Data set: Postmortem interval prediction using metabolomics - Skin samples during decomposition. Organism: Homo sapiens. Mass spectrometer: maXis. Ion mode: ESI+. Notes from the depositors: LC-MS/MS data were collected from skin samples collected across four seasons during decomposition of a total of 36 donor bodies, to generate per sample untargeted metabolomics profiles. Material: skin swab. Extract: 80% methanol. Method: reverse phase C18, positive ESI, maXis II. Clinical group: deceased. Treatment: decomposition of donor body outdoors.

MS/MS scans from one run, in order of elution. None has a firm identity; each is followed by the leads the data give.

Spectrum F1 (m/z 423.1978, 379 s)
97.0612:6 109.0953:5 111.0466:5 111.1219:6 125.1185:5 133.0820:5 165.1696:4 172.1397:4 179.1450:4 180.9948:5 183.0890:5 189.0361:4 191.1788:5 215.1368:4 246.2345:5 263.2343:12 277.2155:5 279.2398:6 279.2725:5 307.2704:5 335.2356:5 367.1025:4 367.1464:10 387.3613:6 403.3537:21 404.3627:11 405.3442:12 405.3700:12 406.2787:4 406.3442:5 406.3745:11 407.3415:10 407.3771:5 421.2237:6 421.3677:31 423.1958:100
Best ion formula, uncertain: C20H32NaO8+. This ion alone may not settle the call.

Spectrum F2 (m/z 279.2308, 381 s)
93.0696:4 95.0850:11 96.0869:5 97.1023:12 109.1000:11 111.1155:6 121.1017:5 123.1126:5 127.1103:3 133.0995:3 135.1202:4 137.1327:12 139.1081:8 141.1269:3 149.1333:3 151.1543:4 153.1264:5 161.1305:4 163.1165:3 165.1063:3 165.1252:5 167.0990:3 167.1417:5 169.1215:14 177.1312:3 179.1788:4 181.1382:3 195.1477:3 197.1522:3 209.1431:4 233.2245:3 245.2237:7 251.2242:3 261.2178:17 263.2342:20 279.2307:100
Best ion formula, uncertain: C18H31O2+.

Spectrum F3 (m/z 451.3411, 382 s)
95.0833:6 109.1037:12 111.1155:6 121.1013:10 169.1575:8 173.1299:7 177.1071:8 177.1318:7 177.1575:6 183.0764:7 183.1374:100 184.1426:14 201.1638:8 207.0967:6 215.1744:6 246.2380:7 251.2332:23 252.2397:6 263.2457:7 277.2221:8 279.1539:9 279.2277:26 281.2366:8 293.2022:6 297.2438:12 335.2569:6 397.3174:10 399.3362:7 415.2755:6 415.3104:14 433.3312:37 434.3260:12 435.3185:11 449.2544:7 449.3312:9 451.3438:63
Best ion formula, uncertain: C27H47O5+. (p = 0.56).
Peak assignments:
  451.3438 precursor
  433.3312 C27H45O4+ loss of H2O
  335.2569 C21H35O3+
  297.2438 C18H33O3+
  201.1638 C15H21+
  183.1374 C11H19O2+
  169.1575 C11H21O+
  121.1013 C9H13+
  111.1155 C8H15+
Candidates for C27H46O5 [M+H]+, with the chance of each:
  28-Norcastasterone, CC(C)CC(O)C(O)C(C)C1CCC2C3CC(=O)C4CC(O)C(O)CC4(C)C3CCC12C: 9%
  CC(C)C(O)CC(O)C(C)C1CCC2C3CC(=O)C4CC(O)C(O)CC4(C)C3CCC12C: 7%
  not listed: 84%

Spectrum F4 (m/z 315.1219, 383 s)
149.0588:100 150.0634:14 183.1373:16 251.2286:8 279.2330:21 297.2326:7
Best ion formula, uncertain: C18H19O5+. (p = 0.54).
Peak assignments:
  149.0588 C9H9O2+
Candidates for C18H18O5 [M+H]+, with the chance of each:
  Diethylene glycol dibenzoate, O=C(OCCOCCOC(=O)c1ccccc1)c1ccccc1: 43%
  not listed: 57%

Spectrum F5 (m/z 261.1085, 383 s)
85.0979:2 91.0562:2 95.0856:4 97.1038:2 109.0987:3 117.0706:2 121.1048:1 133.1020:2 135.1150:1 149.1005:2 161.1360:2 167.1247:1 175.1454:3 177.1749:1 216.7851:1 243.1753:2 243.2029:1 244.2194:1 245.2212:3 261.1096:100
Best ion formula, uncertain: C13H18NaO4+. This ion alone may not settle the call.

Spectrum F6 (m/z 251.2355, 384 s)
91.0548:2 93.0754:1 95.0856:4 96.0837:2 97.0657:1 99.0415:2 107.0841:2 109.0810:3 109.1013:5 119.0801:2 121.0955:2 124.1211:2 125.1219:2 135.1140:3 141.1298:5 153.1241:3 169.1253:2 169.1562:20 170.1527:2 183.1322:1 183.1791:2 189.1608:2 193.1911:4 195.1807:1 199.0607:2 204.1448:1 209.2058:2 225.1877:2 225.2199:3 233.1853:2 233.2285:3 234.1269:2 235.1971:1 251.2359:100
Best ion formula, uncertain: C17H31O+.

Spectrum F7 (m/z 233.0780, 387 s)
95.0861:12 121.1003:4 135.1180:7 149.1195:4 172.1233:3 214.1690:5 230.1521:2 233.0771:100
Best ion formula, uncertain: C11H14NaO4+. This ion alone may not settle the call.

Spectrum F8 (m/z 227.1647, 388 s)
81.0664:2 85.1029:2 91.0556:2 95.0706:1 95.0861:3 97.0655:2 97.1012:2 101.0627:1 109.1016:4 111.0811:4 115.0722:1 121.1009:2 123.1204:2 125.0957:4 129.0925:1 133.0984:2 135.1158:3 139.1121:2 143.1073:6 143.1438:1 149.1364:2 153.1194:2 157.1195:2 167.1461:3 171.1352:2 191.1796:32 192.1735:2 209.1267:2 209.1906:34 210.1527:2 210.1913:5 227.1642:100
Best ion formula, uncertain: C13H23O3+. This scan alone may not settle the call.
